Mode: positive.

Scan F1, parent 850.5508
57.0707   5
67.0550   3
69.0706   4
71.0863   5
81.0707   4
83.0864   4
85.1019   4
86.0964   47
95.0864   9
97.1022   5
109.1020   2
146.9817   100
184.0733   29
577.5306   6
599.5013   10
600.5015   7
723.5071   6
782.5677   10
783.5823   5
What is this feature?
Small ions: 95.0864 C7H11+, 86.0964 C5H12N+, 57.0707 C4H9+. Formula: undetermined. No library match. RT 6.5 min.

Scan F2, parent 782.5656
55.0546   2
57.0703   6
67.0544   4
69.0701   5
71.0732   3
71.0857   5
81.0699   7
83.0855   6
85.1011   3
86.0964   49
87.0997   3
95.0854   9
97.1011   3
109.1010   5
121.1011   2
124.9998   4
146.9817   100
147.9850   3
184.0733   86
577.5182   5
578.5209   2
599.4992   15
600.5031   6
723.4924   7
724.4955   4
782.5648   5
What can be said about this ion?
Ion C42H82NNaO8P+, likely [M+Na]+ of C42H82NO8P; structure open. Class: Glycerophospholipids. (p = 0.74). RT 6.4 min.

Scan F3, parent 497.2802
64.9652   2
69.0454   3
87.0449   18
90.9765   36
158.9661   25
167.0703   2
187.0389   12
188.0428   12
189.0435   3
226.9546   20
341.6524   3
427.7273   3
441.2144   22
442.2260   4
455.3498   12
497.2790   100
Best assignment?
The ion is C28H43NaO4P+. This ion alone may not settle the call. RT 6.3 min.

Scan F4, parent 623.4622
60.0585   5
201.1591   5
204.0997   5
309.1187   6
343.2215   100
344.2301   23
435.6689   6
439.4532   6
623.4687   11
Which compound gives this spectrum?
Tentative composition C38H64NaO5+. This ion alone may not settle the call. RT 6.4 min.

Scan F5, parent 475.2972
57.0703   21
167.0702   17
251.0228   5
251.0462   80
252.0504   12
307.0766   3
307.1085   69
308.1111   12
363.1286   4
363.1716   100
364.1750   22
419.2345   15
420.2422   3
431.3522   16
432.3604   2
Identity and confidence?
Losses from the precursor: C4H8 to 419.2345. Ion C28H44O4P+, likely [M+H]+ of C28H43O4P; structure open. (p = 0.89). RT 6.3 min.
Chance of each structure for C28H43O4P [M+H]+: bis(2,4-ditert-butylphenyl) hydrogen phosphate, CC(C)(C)c1ccc(OP(=O)(O)Oc2ccc(C(C)(C)C)cc2C(C)(C)C)c(C(C)(C)C)c1 0.30 | bis(2,6-ditert-butylphenyl) hydrogen phosphate, CC(C)(C)c1cccc(C(C)(C)C)c1OP(=O)(O)Oc1c(C(C)(C)C)cccc1C(C)(C)C 0.07 | CC(C)(C)CC(C)(C)c1ccc(OP(=O)(O)Oc2ccc(C(C)(C)CC(C)(C)C)cc2)cc1 0.04 | bis(3,5-ditert-butylphenyl) hydrogen phosphate, CC(C)(C)c1cc(OP(=O)(O)Oc2cc(C(C)(C)C)cc(C(C)(C)C)c2)cc(C(C)(C)C)c1 0.03 | something else 0.56

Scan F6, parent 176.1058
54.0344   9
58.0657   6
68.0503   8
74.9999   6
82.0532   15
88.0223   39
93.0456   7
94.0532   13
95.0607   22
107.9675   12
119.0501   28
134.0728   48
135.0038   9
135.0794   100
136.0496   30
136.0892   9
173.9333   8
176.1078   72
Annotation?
Tentative composition C11H14NO+. (p = 0.86). RT 6.5 min.

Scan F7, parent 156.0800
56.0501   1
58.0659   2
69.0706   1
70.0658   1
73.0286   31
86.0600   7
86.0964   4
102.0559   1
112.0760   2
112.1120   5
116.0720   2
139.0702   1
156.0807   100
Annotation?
Formula: undetermined. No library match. RT 6.3 min.

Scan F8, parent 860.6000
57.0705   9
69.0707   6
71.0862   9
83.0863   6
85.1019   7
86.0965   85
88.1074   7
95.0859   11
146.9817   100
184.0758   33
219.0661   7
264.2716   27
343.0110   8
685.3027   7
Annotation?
Tentative composition C46H87NO11P+. (p = 0.61). RT 6.4 min.

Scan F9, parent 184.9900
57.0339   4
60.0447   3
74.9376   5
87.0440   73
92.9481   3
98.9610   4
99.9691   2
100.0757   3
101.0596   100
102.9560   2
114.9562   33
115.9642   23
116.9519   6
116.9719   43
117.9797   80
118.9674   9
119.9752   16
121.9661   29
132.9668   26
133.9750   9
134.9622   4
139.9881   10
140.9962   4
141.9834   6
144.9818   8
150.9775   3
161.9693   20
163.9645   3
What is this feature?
Likely inorganic or metal-containing ion. (p = 0.80). RT 6.4 min.

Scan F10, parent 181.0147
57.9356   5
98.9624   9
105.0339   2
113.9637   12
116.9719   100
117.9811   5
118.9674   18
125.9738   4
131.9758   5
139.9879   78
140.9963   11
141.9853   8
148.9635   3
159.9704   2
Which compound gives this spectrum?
Likely inorganic or metal-containing ion. (p = 0.80). RT 6.3 min.

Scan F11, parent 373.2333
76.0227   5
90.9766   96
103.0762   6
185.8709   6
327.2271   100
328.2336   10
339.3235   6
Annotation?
Losses from the precursor: CH2O2 to 327.2271. Small ions: 103.0762 C5H11O2+. Formula: undetermined. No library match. RT 6.4 min.

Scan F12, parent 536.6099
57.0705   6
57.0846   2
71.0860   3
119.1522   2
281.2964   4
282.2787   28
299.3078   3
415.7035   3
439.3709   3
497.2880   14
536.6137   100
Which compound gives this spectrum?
Tentative composition C37H78N+. A better scan would help confirm this. RT 6.5 min.

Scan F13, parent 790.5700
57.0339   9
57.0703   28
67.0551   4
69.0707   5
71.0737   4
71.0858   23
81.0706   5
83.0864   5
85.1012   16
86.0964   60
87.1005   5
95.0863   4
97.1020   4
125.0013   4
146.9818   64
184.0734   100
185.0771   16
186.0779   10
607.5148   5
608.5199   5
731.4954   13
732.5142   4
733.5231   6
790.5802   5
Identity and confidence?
Losses from the precursor: C3H9N to 731.4954. Tentative composition C44H82NNaO7P+. (p = 0.56). RT 6.4 min.

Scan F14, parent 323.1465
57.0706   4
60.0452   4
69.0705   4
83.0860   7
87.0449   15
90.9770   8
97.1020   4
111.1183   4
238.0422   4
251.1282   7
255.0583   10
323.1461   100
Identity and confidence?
Small ions: 97.1020 C7H13+, 87.0449 C4H7O2+, 83.0860 C6H11+, 69.0705 C5H9+, 60.0452 C2H6NO+. Formula: undetermined. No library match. RT 6.4 min.

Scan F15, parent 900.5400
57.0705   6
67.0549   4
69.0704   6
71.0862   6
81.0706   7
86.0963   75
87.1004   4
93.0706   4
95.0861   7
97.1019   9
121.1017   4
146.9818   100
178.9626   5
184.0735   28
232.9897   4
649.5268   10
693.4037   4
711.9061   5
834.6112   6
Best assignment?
Small ions: 97.1019 C7H13+, 95.0861 C7H11+, 86.0963 C5H12N+, 81.0706 C6H9+, 71.0862 C5H11+. Formula: undetermined. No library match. RT 6.4 min.

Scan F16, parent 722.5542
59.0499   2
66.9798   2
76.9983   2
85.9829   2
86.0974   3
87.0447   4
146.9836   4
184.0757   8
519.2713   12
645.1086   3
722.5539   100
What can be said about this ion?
Small ions: 87.0447 C4H7O2+, 86.0974 C5H12N+, 59.0499 C3H7O+. Formula: undetermined. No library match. RT 6.3 min.

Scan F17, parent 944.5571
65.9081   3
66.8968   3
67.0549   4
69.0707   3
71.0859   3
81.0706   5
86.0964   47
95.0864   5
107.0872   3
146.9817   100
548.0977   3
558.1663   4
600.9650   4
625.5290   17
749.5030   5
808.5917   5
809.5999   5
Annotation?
Small ions: 95.0864 C7H11+, 86.0964 C5H12N+. Commonly read as 86.0964 (leucine or isoleucine immonium), though other structures fit. Formula: undetermined. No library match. RT 6.4 min.

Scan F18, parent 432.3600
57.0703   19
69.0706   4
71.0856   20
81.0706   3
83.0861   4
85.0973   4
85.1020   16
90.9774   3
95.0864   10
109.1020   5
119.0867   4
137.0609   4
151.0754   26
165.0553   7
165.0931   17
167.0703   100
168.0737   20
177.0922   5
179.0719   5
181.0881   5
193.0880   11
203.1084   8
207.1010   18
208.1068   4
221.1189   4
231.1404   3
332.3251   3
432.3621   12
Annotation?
Small ions: 95.0864 C7H11+, 85.1020 C6H13+, 71.0856 C5H11+, 57.0703 C4H9+. Formula: undetermined. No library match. RT 6.4 min.

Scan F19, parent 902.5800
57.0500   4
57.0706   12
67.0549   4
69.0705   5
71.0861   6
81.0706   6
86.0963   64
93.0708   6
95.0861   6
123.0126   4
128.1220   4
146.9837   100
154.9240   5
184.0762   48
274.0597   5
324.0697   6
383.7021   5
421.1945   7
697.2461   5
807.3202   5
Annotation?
Small ions: 95.0861 C7H11+, 86.0963 C5H12N+, 81.0706 C6H9+, 71.0861 C5H11+, 57.0706 C4H9+. Formula: undetermined. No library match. RT 6.3 min.

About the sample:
Source: Homo sapiens
Acquired on: Q Exactive
Preparation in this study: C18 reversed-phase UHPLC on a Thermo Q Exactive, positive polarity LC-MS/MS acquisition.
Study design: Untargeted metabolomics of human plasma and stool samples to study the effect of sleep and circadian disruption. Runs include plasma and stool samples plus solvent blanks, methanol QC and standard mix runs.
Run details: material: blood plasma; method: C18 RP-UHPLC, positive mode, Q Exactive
Title: ONR HumanStudy
Repository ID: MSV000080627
